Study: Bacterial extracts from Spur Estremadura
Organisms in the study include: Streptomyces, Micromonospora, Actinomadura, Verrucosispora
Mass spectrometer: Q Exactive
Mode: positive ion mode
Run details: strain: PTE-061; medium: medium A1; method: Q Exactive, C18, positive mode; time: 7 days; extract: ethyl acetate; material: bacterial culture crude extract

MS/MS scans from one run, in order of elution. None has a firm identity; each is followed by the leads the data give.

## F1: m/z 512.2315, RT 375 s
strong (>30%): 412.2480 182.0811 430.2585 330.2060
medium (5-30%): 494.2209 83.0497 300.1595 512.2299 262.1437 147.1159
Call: Tentative composition C25H38NO8S+.
Fragment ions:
83.0497 = C5H7O+
182.0811 = C9H12NO3+
262.1437 = C15H20NO3+
300.1595 = C18H22NO3+
330.2060 = C20H28NO3+
412.2480 = C25H34NO4+
430.2585 = C25H36NO5+
494.2209 = C25H36NO7S+
512.2299 = C25H38NO8S+ (precursor)

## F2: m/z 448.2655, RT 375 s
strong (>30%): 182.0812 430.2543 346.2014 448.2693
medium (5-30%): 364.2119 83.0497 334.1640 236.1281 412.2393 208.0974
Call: Mass differences fit H2O to 430.2543. Ranked ion formulas (unconfirmed): C20H38N3O8+ (80% of fragment height). The first would be C20H37N3O8 as [M+H]+. Under C20H38N3O8+: fragment formulas: 430.2543 C20H36N3O7+, 334.1640 C18H24NO5+, 236.1281 C13H18NO3+, 208.0974 C11H14NO3+, 182.0812 C9H12NO3+, 83.0497 C5H7O+.

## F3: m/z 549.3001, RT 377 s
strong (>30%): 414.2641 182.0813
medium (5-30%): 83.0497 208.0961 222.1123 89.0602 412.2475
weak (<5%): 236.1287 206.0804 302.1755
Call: Low-mass fragments fit 89.0602 C4H9O2+, 83.0497 C5H7O+.

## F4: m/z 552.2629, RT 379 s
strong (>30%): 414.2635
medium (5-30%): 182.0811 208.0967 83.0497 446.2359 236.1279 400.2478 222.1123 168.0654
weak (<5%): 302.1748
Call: Ranked ion formulas (unconfirmed): C28H42NO8S+ (100% of fragment height). The first would be C28H41NO8S as [M+H]+. Under C28H42NO8S+: fragment formulas: 446.2359 C25H36NO4S+, 414.2635 C25H36NO4+, 400.2478 C24H34NO4+, 302.1748 C18H24NO3+, 236.1279 C13H18NO3+, 222.1123 C12H16NO3+, 208.0967 C11H14NO3+, 182.0811 C9H12NO3+, 168.0654 C8H10NO3+, 83.0497 C5H7O+.

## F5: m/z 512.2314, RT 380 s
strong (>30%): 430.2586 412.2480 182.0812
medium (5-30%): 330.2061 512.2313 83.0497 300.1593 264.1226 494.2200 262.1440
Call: Tentative composition C25H38NO8S+.
Fragment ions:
83.0497 = C5H7O+
182.0812 = C9H12NO3+
262.1440 = C15H20NO3+
264.1226 = C14H18NO4+
300.1593 = C18H22NO3+
330.2061 = C20H28NO3+
412.2480 = C25H34NO4+
430.2586 = C25H36NO5+
494.2200 = C25H36NO7S+
512.2313 = C25H38NO8S+ (precursor)

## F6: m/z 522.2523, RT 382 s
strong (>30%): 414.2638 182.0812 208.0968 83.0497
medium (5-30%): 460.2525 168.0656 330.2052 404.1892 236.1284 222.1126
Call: Tentative composition C27H40NO7S+.
Fragment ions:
83.0497 = C5H7O+
168.0656 = C8H10NO3+
182.0812 = C9H12NO3+
208.0968 = C11H14NO3+
222.1126 = C12H16NO3+
236.1284 = C13H18NO3+
330.2052 = C20H28NO3+
404.1892 = C22H30NO4S+
414.2638 = C25H36NO4+
460.2525 = C26H38NO4S+

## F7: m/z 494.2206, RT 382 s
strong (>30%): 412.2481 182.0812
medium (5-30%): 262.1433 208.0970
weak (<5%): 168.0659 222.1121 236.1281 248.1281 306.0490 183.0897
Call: Tentative composition C25H36NO7S+. Another ion of the same compound would help confirm this.
Fragment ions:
168.0659 = C8H10NO3+
182.0812 = C9H12NO3+
208.0970 = C11H14NO3+
262.1433 = C15H20NO3+
412.2481 = C25H34NO4+

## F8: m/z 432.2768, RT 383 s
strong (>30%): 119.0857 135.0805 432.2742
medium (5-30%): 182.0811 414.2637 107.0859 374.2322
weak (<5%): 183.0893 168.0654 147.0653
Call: Low-mass fragments fit 135.0805 C9H11O+, 119.0857 C9H11+, 107.0859 C8H11+.

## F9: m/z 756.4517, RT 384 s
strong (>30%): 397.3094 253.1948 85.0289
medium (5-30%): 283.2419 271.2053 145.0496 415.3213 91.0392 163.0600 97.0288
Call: [M+NH4]+ of C39H62O13; a weak lead is Melongoside F, CC1CCC2(OC1)OC1CC3C4CC=C5CC(OC6OC(CO)C(O)C(O)C6OC6OC(CO)C(O)C(O)C6O)CCC5(C)C4CCC3(C)C1C2C or something close to it. Class: Steroids and steroid derivatives.
Structure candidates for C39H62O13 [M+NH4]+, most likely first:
Funkioside C, CC1CCC2(OC1)OC1CC3C4CC=C5CC(OC6OC(CO)C(OC7OC(CO)C(O)C(O)C7O)C(O)C6O)CCC5(C)C4CCC3(C)C1C2C, p=0.06
Melongoside F, CC1CCC2(OC1)OC1CC3C4CC=C5CC(OC6OC(CO)C(O)C(O)C6OC6OC(CO)C(O)C(O)C6O)CCC5(C)C4CCC3(C)C1C2C, p=0.06
CC1CCC2(OC1)OC1CC3C4CC=C5CC(OC6OC(CO)C(O)C(OC7OC(CO)C(O)C(O)C7O)C6O)CCC5(C)C4CCC3(C)C1C2C, p=0.03
not listed, p=0.85
Fragment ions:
85.0289 = C4H5O2+
91.0392 = C3H7O3+
97.0288 = C5H5O2+
145.0496 = C6H9O4+
163.0600 = C6H11O5+
253.1948 = C19H25+
271.2053 = C19H27O+
283.2419 = C21H31+
397.3094 = C27H41O2+
415.3213 = C27H43O3+

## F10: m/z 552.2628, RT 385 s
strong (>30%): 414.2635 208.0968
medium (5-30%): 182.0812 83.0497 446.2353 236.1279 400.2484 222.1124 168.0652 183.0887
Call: Ranked ion formulas (unconfirmed): C28H42NO8S+ (100% of fragment height). The first would be C28H41NO8S as [M+H]+. Under C28H42NO8S+: peaks explained: 446.2353 C25H36NO4S+, 414.2635 C25H36NO4+, 400.2484 C24H34NO4+, 236.1279 C13H18NO3+, 222.1124 C12H16NO3+, 208.0968 C11H14NO3+, 182.0812 C9H12NO3+, 168.0652 C8H10NO3+, 83.0497 C5H7O+.

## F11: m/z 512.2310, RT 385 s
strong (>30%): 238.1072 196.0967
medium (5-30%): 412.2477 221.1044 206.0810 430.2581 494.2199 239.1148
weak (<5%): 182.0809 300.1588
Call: Tentative composition C25H38NO8S+. A better scan would help confirm this.
Fragment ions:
182.0809 = C9H12NO3+
196.0967 = C10H14NO3+
206.0810 = C11H12NO3+
221.1044 = C12H15NO3+•
238.1072 = C12H16NO4+
300.1588 = C18H22NO3+
412.2477 = C25H34NO4+
430.2581 = C25H36NO5+
494.2199 = C25H36NO7S+

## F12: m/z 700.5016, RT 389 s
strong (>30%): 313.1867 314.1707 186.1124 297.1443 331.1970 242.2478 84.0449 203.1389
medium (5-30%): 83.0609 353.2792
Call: Low-mass fragments fit 84.0449 C4H6NO+, 83.0609 C4H7N2+.

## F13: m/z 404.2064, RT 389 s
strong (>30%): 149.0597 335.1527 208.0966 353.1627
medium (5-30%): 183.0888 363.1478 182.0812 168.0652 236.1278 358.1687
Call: Tentative composition C22H30NO6+.
Fragment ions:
149.0597 = C9H9O2+
168.0652 = C8H10NO3+
182.0812 = C9H12NO3+
183.0888 = C9H13NO3+•
208.0966 = C11H14NO3+
236.1278 = C13H18NO3+
335.1527 = C21H21NO3+•
353.1627 = C21H23NO4+•

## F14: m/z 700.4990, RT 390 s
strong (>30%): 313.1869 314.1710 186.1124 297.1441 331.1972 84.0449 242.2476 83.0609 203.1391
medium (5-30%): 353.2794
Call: Low-mass fragments fit 84.0449 C4H6NO+, 83.0609 C4H7N2+.

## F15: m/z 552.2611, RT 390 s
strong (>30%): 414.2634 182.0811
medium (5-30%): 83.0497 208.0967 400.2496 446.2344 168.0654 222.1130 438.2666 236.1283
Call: Low-mass fragments fit 168.0654 C8H10NO3+, 83.0497 C5H7O+.

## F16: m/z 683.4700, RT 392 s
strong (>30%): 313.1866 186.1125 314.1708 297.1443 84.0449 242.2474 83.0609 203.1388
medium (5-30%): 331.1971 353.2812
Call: Tentative composition C34H63N6O8+.
Fragment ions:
83.0609 = C4H7N2+
84.0449 = C4H6NO+
186.1125 = C9H16NO3+
203.1388 = C9H19N2O3+
242.2474 = C15H32NO+
297.1443 = C14H21N2O5+
314.1708 = C14H24N3O5+
331.1971 = C14H27N4O5+
353.2812 = C20H37N2O3+

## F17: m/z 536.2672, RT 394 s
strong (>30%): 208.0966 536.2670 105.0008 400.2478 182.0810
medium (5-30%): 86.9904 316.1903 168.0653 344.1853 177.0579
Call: Likely formula C28H41NO7S ([M+H]+, ion C28H42NO7S+). Class: Prenol lipids.
Fragment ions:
86.9904 = C3H3OS+
105.0008 = C3H5O2S+
168.0653 = C8H10NO3+
177.0579 = C7H13O3S+
182.0810 = C9H12NO3+
208.0966 = C11H14NO3+
316.1903 = C19H26NO3+
344.1853 = C20H26NO4+
400.2478 = C24H34NO4+
536.2670 = C28H42NO7S+ (precursor)

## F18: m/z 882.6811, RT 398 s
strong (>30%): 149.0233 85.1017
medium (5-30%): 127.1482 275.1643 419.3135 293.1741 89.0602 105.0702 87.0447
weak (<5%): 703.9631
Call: Low-mass fragments fit 127.1482 C9H19+, 105.0702 C8H9+, 89.0602 C4H9O2+, 87.0447 C4H7O2+, 85.1017 C6H13+.

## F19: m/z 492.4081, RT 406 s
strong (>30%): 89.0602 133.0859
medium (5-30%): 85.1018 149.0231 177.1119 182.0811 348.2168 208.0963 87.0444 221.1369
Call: Low-mass fragments fit 133.0859 C6H13O3+, 89.0602 C4H9O2+, 87.0444 C4H7O2+, 85.1018 C6H13+.

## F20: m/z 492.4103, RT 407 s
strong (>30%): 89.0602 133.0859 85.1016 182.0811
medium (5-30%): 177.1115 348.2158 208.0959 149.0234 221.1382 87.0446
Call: Low-mass fragments fit 133.0859 C6H13O3+, 89.0602 C4H9O2+, 87.0446 C4H7O2+, 85.1016 C6H13+.

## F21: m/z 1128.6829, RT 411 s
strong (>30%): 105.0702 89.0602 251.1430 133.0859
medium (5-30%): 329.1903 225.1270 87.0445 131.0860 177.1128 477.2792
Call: Low-mass fragments fit 133.0859 C6H13O3+, 131.0860 C10H11+, 105.0702 C8H9+, 89.0602 C4H9O2+, 87.0445 C4H7O2+.

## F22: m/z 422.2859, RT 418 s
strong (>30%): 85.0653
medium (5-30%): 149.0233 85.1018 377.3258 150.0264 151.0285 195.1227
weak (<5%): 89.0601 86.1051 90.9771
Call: Low-mass fragments fit 85.1018 C6H13+, 85.0653 C5H9O+.

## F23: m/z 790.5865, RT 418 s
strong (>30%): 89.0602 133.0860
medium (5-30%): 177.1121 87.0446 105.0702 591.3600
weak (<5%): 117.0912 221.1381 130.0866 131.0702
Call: Likely formula C39H80O14 ([M+NH4]+, ion C39H84NO14+). Class: Organooxygen compounds.
Structure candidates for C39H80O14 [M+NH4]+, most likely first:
CCCCCCCCCCCCCOCCOCCOCCOCCOCCOCCOCCOCCOCCOCCOCCOCCOCCO, p=0.30
CCCCCCCCCCCC(C)OCCOCCOCCOCCOCCOCCOCCOCCOCCOCCOCCOCCOCCO (in silico), p=0.04
CC(C)CCCCCCCCCCOCCOCCOCCOCCOCCOCCOCCOCCOCCOCCOCCOCCOCCO, p=0.04
not listed, p=0.62
Fragment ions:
87.0446 = C4H7O2+
89.0602 = C4H9O2+
105.0702 = C8H9+
133.0860 = C6H13O3+
177.1121 = C8H17O4+
591.3600 = C26H55O14+

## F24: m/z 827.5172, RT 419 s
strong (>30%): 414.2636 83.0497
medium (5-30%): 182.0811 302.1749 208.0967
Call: Tentative composition C50H71N2O8+. Class: Prenol lipids.
Fragment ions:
83.0497 = C5H7O+
182.0811 = C9H12NO3+
208.0967 = C11H14NO3+
302.1749 = C18H24NO3+
414.2636 = C25H36NO4+

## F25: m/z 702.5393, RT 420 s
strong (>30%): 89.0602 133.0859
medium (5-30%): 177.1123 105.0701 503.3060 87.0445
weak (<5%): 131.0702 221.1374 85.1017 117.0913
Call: Tentative composition C35H76NO12+.
Structure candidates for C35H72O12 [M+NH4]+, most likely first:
CCCCCCCCCCCCCOCCOCCOCCOCCOCCOCCOCCOCCOCCOCCOCCO, p=0.41
not listed, p=0.59
Fragment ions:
87.0445 = C4H7O2+
89.0602 = C4H9O2+
105.0701 = C8H9+
131.0702 = C6H11O3+
133.0859 = C6H13O3+
177.1123 = C8H17O4+
503.3060 = C22H47O12+

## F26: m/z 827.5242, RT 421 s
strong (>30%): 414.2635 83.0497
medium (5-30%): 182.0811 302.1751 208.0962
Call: Tentative composition C50H71N2O8+. Class: Prenol lipids.
Fragment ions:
83.0497 = C5H7O+
182.0811 = C9H12NO3+
208.0962 = C11H14NO3+
302.1751 = C18H24NO3+
414.2635 = C25H36NO4+

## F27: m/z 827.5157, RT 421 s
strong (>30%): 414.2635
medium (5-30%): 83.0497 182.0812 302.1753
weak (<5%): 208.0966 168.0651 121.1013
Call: Tentative composition C50H71N2O8+. Class: Prenol lipids.
Fragment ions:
83.0497 = C5H7O+
182.0812 = C9H12NO3+
208.0966 = C11H14NO3+
302.1753 = C18H24NO3+
414.2635 = C25H36NO4+

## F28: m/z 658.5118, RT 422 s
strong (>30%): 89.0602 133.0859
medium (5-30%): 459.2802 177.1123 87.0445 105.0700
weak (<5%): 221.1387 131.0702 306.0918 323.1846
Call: Likely formula C33H68O11 ([M+NH4]+, ion C33H72NO11+). Class: Organooxygen compounds.
Structure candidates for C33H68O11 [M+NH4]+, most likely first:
C13-Alcohol-10-ethoxylate, CCCCCCCCCCCCCOCCOCCOCCOCCOCCOCCOCCOCCOCCOCCO, p=0.23
CCCCCCCCCCCC(C)OCCOCCOCCOCCOCCOCCOCCOCCOCCOCCO, p=0.20
CC(C)CCCCCCCCCCOCCOCCOCCOCCOCCOCCOCCOCCOCCOCCO, p=0.05
not listed, p=0.52
Fragment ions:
87.0445 = C4H7O2+
89.0602 = C4H9O2+
105.0700 = C8H9+
133.0859 = C6H13O3+
177.1123 = C8H17O4+
459.2802 = C20H43O11+

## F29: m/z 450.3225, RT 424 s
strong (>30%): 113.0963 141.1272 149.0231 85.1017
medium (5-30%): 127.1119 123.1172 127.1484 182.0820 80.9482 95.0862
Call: Likely formula C26H40O5 ([M+NH4]+, ion C26H44NO5+). Class: Benzene and substituted derivatives.
Fragment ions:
85.1017 = C6H13+
95.0862 = C7H11+
113.0963 = C7H13O+
123.1172 = C9H15+
127.1119 = C8H15O+
127.1484 = C9H19+
141.1272 = C9H17O+
149.0231 = C8H5O3+
182.0820 = C9H12NO3+

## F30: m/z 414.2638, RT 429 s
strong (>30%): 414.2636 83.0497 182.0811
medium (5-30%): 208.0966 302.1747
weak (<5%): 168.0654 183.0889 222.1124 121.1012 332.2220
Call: [M+H]+ of C25H35NO4; a weak lead is 10-Ketone piericidin A, CC=C(C)C(=O)C(C)C=C(C)C=CCC(C)=CCc1[nH]c(OC)c(OC)c(=O)c1C or something close to it. Class: Prenol lipids.
Structure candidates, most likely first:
10-Ketone piericidin A, CC=C(C)C(=O)C(C)C=C(C)C=CCC(C)=CCc1[nH]c(OC)c(OC)c(=O)c1C as [M+H]+, p=0.43
Piericidin C1, COc1nc(CC=C(C)CC=CC(C)=CC(C)C(O)C2(C)OC2C)c(C)c(O)c1OC as [M+H-H2O]+, p=0.05
not listed, p=0.52
Fragment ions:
83.0497 = C5H7O+
168.0654 = C8H10NO3+
182.0811 = C9H12NO3+
208.0966 = C11H14NO3+
222.1124 = C12H16NO3+
302.1747 = C18H24NO3+
414.2636 = C25H36NO4+ (precursor)
